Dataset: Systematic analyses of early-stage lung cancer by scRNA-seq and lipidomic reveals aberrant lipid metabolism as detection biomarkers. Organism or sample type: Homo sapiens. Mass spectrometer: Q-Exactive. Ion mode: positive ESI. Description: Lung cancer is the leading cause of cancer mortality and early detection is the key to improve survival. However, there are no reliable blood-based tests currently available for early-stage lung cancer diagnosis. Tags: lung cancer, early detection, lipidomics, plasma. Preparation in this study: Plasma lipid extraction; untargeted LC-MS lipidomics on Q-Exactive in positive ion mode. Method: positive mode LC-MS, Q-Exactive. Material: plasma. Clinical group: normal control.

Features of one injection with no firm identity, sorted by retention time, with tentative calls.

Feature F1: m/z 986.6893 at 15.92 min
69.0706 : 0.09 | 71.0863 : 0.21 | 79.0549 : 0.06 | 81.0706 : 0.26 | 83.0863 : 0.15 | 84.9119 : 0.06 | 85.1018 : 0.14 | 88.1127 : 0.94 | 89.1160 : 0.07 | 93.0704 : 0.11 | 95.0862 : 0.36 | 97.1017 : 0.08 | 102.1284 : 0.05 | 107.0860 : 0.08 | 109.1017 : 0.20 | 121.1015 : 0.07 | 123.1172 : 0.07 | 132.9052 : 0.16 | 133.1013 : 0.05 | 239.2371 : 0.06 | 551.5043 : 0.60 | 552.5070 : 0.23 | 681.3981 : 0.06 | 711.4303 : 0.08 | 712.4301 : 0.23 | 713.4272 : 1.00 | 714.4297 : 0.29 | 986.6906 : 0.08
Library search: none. No confident formula. By mass alone: 95.0862 C7H11+, 88.1127 C5H14N+, 81.0706 C6H9+.

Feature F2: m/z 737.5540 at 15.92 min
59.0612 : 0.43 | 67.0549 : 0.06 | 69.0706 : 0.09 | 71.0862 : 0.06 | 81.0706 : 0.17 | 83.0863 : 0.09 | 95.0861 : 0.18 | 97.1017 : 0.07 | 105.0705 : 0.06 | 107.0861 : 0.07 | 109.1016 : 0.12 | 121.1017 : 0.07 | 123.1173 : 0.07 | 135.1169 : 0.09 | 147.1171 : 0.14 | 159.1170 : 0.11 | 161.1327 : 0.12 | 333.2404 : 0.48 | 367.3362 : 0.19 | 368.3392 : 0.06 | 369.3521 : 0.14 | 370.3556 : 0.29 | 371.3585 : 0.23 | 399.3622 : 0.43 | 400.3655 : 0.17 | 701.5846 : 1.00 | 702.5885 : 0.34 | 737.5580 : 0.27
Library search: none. No confident formula. Losses from the precursor: HCl to 701.5846. By mass alone: 95.0861 C7H11+, 81.0706 C6H9+, 59.0612 C2H7N2+.

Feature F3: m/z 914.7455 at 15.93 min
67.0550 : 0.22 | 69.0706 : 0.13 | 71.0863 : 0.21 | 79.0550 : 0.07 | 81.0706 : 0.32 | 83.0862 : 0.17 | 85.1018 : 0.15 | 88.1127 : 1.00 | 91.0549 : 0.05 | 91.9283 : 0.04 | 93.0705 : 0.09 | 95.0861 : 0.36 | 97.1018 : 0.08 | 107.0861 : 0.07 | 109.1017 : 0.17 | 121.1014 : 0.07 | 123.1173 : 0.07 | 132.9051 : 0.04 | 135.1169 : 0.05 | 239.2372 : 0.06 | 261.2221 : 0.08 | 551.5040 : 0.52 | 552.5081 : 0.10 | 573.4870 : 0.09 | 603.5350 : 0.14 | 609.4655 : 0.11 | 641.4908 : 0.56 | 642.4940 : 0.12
Tentative composition C54H101NNaO8+. This ion alone may not settle the call.

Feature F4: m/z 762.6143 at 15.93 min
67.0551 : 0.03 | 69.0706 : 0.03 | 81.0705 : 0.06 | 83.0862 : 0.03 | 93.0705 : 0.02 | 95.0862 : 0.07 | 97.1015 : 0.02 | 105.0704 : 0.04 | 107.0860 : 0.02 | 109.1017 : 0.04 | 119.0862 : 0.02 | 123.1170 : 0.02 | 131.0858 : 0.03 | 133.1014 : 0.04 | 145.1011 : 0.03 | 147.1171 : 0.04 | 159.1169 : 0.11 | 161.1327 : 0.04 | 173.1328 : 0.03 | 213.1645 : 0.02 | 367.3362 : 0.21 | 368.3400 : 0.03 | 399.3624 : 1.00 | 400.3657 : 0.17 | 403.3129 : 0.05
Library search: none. No confident formula. By mass alone: 159.1169 C12H15+, 95.0862 C7H11+, 81.0705 C6H9+.

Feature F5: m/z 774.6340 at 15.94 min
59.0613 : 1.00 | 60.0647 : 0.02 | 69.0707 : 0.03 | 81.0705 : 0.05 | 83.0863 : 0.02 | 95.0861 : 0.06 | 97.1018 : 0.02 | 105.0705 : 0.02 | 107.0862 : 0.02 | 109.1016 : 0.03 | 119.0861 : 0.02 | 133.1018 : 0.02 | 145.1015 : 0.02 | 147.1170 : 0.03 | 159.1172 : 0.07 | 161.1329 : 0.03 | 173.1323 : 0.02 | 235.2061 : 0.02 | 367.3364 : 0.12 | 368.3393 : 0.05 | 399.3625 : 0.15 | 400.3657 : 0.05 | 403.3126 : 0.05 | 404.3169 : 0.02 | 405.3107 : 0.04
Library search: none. No confident formula. By mass alone: 159.1172 C12H15+, 95.0861 C7H11+, 59.0613 C2H7N2+.

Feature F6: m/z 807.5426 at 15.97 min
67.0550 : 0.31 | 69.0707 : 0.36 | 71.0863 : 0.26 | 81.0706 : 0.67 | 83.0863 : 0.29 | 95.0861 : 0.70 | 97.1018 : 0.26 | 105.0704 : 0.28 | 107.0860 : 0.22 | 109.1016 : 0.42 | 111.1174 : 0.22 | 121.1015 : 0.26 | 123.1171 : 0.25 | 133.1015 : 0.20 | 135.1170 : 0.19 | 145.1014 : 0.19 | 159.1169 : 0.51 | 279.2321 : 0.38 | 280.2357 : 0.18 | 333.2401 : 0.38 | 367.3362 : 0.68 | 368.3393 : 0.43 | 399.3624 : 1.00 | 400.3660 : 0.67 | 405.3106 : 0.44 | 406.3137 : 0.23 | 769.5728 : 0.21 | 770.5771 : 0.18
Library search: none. No confident formula. By mass alone: 109.1016 C8H13+, 95.0861 C7H11+, 81.0706 C6H9+.

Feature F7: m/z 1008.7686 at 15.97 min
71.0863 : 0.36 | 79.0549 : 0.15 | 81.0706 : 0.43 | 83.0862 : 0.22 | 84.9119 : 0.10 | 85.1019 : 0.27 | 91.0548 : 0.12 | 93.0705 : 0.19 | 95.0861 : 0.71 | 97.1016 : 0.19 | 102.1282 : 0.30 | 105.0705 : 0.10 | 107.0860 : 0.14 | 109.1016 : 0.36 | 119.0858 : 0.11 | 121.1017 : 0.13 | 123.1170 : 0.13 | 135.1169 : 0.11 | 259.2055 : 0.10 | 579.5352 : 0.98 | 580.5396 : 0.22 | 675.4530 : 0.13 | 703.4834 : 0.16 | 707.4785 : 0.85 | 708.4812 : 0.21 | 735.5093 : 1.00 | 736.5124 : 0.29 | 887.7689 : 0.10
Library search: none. No confident formula. By mass alone: 95.0861 C7H11+, 81.0706 C6H9+, 71.0863 C5H11+.

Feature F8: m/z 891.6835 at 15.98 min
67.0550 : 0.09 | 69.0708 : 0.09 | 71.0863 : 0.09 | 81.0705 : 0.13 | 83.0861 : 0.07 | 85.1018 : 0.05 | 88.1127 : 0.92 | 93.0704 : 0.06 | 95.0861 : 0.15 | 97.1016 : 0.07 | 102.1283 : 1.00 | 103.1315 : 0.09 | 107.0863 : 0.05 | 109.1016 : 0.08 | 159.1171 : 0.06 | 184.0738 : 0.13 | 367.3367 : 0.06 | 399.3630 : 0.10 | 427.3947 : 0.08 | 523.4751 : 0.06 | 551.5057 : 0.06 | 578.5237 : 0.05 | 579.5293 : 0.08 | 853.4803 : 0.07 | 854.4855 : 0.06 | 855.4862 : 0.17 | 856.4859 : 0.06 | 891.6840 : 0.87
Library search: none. No confident formula. By mass alone: 102.1283 C6H16N+, 95.0861 C7H11+, 88.1127 C5H14N+.

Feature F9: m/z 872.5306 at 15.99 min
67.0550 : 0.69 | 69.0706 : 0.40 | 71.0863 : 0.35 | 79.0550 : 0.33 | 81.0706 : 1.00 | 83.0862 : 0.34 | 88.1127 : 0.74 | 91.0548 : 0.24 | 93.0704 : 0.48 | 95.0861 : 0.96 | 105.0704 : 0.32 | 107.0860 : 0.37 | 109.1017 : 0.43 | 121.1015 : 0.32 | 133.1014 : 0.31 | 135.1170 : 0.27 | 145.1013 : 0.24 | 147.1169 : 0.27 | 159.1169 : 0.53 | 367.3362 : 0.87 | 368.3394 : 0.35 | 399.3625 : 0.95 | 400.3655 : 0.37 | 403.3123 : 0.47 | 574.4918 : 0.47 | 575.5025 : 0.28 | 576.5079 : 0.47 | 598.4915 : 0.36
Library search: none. No confident formula. By mass alone: 95.0861 C7H11+, 88.1127 C5H14N+, 81.0706 C6H9+.

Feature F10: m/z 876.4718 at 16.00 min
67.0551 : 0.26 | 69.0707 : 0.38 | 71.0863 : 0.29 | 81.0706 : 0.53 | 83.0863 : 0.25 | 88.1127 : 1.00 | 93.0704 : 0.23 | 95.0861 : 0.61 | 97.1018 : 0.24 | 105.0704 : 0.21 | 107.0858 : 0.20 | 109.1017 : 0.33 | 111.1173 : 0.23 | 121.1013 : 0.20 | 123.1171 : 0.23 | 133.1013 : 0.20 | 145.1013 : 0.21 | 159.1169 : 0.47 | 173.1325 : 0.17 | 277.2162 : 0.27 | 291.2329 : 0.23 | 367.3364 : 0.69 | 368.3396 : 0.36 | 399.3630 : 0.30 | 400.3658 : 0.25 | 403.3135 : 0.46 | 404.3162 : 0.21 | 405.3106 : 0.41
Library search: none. No confident formula. By mass alone: 95.0861 C7H11+, 88.1127 C5H14N+, 81.0706 C6H9+.

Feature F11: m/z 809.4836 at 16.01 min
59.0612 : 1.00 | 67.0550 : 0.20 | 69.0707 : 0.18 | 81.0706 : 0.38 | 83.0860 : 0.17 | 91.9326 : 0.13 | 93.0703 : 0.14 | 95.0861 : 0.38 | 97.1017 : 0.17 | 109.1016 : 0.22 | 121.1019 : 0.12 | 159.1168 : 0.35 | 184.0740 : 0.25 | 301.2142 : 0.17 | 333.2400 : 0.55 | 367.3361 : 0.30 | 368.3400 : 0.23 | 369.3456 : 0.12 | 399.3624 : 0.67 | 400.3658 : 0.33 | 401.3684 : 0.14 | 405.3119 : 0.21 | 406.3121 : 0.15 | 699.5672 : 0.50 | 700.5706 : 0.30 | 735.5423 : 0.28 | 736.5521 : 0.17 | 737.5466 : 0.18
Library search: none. No confident formula. By mass alone: 95.0861 C7H11+, 81.0706 C6H9+, 59.0612 C2H7N2+.

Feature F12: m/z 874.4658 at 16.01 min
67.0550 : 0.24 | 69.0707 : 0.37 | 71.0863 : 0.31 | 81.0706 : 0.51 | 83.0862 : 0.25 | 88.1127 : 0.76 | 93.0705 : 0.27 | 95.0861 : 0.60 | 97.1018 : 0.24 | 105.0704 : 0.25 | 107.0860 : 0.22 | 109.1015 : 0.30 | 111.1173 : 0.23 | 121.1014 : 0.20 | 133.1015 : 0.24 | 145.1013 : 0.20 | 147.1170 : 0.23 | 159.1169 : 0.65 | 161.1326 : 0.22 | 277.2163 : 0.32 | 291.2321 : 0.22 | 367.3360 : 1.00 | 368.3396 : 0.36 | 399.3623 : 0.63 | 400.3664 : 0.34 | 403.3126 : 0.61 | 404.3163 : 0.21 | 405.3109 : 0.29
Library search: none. No confident formula. By mass alone: 95.0861 C7H11+, 88.1127 C5H14N+, 81.0706 C6H9+.

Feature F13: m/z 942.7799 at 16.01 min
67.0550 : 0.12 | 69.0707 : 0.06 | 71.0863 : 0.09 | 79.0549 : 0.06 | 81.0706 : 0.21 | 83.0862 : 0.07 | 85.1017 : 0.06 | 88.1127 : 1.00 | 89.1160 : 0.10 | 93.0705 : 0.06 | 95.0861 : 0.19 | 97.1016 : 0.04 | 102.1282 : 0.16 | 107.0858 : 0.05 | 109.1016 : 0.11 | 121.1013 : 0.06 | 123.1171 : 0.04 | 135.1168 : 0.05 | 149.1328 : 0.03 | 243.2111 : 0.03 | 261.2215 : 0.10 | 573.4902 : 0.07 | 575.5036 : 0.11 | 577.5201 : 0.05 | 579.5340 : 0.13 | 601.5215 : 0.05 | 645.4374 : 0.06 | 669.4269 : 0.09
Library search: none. No confident formula. By mass alone: 95.0861 C7H11+, 88.1127 C5H14N+, 81.0706 C6H9+.

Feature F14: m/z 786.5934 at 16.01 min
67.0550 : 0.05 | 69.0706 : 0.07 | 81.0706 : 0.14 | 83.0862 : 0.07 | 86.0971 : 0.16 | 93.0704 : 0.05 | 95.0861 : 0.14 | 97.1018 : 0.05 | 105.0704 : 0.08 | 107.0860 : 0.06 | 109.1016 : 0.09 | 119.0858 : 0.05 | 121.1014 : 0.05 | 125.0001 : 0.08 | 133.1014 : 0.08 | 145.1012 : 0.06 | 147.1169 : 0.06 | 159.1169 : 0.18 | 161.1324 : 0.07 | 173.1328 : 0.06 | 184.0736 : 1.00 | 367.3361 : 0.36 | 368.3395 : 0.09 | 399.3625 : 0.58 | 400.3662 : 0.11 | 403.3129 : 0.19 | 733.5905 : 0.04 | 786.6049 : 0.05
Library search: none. No confident formula. By mass alone: 95.0861 C7H11+, 86.0971 C5H12N+, 81.0706 C6H9+.

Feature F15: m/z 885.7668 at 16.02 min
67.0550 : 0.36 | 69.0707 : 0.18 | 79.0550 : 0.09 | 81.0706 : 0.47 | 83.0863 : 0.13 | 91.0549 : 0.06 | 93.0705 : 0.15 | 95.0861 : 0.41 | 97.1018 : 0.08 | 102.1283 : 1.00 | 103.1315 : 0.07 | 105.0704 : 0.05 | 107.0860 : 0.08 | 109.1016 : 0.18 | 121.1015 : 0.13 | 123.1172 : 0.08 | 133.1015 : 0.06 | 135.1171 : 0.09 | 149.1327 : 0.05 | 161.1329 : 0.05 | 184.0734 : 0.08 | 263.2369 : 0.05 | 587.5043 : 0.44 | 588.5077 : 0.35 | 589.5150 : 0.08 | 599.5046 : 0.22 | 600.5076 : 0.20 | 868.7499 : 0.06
Tentative composition C55H101N2O6+. This ion alone may not settle the call.

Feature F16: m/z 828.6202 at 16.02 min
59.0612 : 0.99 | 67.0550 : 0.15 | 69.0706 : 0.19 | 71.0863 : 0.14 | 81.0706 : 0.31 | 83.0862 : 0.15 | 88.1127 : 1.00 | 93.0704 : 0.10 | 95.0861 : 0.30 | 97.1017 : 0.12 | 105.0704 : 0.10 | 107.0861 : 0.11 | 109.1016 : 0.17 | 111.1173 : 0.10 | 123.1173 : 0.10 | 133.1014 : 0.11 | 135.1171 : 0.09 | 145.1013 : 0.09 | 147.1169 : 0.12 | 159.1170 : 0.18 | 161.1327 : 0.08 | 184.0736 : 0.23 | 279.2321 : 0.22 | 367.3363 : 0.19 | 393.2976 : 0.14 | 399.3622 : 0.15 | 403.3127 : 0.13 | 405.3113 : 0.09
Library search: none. No confident formula. By mass alone: 88.1127 C5H14N+, 81.0706 C6H9+, 59.0612 C2H7N2+.

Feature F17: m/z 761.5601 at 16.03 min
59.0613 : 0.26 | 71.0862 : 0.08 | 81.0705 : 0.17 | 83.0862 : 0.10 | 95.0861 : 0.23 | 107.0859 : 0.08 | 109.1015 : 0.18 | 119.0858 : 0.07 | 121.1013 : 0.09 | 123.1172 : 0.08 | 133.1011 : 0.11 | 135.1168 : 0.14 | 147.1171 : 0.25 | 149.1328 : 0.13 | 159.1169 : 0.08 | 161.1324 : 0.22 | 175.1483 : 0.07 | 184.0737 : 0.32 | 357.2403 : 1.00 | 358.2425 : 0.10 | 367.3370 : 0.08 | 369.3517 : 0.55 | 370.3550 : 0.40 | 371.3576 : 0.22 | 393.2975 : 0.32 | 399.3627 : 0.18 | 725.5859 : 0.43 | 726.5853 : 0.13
Peaks explained: 161.1324 C12H17+, 147.1171 C11H15+, 95.0861 C7H11+, 59.0613 C2H7N2+. Tentative composition C44H78N2O6P+.

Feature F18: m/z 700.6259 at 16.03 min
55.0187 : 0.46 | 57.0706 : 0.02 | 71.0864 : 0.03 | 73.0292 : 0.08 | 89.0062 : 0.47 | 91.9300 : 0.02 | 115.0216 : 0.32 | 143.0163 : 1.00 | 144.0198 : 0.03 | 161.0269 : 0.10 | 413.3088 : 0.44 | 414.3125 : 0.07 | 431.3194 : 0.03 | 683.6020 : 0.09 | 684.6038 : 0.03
Assigned ions: 143.0163 C6H7O2S+, 89.0062 C3H5OS+, 55.0187 C3H3O+. Tentative composition C42H86NO4S+.
Ranked candidates for C42H82O4S [M+NH4]+: 20% CC(C)CCCCCCCCCCCCCCCOC(=O)CCSCCC(=O)OCCCCCCCCCCCCCCCC(C)C; 11% octadecyl 3-(3-octadecoxy-3-oxopropyl)sulfanylpropanoate, CCCCCCCCCCCCCCCCCCOC(=O)CCSCCC(=O)OCCCCCCCCCCCCCCCCCC; 7% CCCCCCCCC(CCCCCCCC)COC(=O)CCSCCC(=O)OCC(CCCCCCCC)CCCCCCCC; 62% other

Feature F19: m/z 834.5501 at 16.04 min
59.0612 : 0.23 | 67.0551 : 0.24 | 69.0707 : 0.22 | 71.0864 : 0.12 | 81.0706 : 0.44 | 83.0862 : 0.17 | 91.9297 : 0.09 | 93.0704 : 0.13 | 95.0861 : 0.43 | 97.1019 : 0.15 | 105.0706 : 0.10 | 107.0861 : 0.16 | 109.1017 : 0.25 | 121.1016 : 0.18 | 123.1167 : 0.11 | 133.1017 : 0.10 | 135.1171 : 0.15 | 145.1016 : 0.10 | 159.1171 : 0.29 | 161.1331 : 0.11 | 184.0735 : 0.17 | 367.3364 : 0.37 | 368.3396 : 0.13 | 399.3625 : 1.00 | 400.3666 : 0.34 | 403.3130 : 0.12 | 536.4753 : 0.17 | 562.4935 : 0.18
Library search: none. No confident formula. By mass alone: 159.1171 C12H15+, 95.0861 C7H11+, 81.0706 C6H9+.
